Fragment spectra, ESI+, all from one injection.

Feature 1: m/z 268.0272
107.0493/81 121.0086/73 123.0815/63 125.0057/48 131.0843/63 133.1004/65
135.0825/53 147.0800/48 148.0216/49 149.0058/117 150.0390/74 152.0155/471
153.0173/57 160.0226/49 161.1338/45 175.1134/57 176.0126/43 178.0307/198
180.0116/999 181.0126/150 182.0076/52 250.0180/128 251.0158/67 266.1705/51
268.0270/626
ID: Fragments with one fitting formula: 107.0493 C7H7O+. Formula candidates: C11H10NO5S+, score 0.32. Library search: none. Observed at 173 s.

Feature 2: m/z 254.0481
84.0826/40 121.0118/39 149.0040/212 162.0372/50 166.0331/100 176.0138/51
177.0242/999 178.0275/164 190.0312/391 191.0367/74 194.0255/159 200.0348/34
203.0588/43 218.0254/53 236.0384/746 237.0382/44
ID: Losses from the precursor: C2H4O2 to 194.0255, CH2O2 + H2O to 190.0312. Formula: undetermined. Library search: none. Observed at 178 s.

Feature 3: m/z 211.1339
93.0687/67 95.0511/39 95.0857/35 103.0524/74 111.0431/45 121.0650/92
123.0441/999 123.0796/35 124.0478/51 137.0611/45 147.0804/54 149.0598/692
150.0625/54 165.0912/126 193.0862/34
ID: C12H19O3+; most likely C12H18O3 as [M+H]+. No structure assigned. Observed at 185 s.
Peak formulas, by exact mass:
  m/z 93.0687 C7H9+
  m/z 111.0431 C6H7O2+
  m/z 121.0650 C8H9O+
  m/z 123.0441 C7H7O2+
  m/z 147.0804 C10H11O+
  m/z 149.0598 C9H9O2+
  m/z 165.0912 C10H13O2+

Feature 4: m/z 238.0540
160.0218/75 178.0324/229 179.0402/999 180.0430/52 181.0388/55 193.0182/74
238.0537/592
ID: Losses from the precursor: C2H4O2 to 178.0324. Formula candidates: C11H12NO3S+, score 0.86. The first would be C11H11NO3S as [M+H]+. Under C11H12NO3S+: peaks explained: 178.0324 C9H8NOS+, 160.0218 C9H6NS+. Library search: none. Observed at 211 s.

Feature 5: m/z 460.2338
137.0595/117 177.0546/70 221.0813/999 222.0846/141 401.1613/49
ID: Ion formula probably C25H34NO7+. Observed at 212 s.
Candidates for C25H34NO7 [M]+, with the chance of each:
  COc1cc(CC(CO)Oc2ccc(C=CC(=O)OCC[N+](C)(C)C)cc2OC)ccc1O (in silico) 0.11
  none of these 0.89
Peak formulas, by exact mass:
  m/z 137.0595 C8H9O2+
  m/z 177.0546 C10H9O3+
  m/z 221.0813 C12H13O4+

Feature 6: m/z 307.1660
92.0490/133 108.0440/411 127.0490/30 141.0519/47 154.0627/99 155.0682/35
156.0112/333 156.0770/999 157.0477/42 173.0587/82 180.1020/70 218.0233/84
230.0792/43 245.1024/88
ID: Fragments with one fitting formula: 108.0440 C6H6NO+, 92.0490 C6H6N+. Formula: undetermined. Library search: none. Observed at 233 s.

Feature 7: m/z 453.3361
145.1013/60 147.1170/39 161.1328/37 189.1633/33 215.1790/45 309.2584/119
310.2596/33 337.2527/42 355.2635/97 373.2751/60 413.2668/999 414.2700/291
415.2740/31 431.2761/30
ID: Ion formula probably C30H45O3+. Much of the strong signal is not assigned to this ion. Observed at 339 s.

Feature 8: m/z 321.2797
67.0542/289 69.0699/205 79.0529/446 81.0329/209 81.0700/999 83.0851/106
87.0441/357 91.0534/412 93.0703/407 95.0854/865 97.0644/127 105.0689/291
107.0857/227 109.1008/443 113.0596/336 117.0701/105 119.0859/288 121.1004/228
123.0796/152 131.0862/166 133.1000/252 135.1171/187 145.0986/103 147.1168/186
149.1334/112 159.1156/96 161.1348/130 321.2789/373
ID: C21H37O2+; most likely C21H36O2 as [M+H]+. No structure assigned. Observed at 449 s.
Peak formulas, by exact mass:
  m/z 67.0542 C5H7+
  m/z 69.0699 C5H9+
  m/z 81.0329 C5H5O+
  m/z 81.0700 C6H9+
  m/z 83.0851 C6H11+
  m/z 87.0441 C4H7O2+
  m/z 91.0534 C7H7+
  m/z 93.0703 C7H9+
  m/z 95.0854 C7H11+
  m/z 97.0644 C6H9O+
  m/z 105.0689 C8H9+
  m/z 107.0857 C8H11+
  m/z 109.1008 C8H13+
  m/z 113.0596 C6H9O2+
  m/z 117.0701 C9H9+
  m/z 119.0859 C9H11+
  m/z 121.1004 C9H13+
  m/z 123.0796 C8H11O+
  m/z 131.0862 C10H11+
  m/z 133.1000 C10H13+
  m/z 135.1171 C10H15+
  m/z 147.1168 C11H15+
  m/z 159.1156 C12H15+
  m/z 321.2789 precursor

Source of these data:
Organism: Homo sapiens
Mass spectrometer: maXis
Preparation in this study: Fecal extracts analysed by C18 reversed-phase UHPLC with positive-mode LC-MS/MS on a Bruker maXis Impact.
Study design: Human fecal samples were collected at baseline and after ketone supplementation added to a ketogenic diet. The untargeted metabolomics design compares the same participants before and after supplementation.
Treatment: baseline before ketone supplementation
Material: feces
Method: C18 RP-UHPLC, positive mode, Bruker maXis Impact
Time: baseline
Study: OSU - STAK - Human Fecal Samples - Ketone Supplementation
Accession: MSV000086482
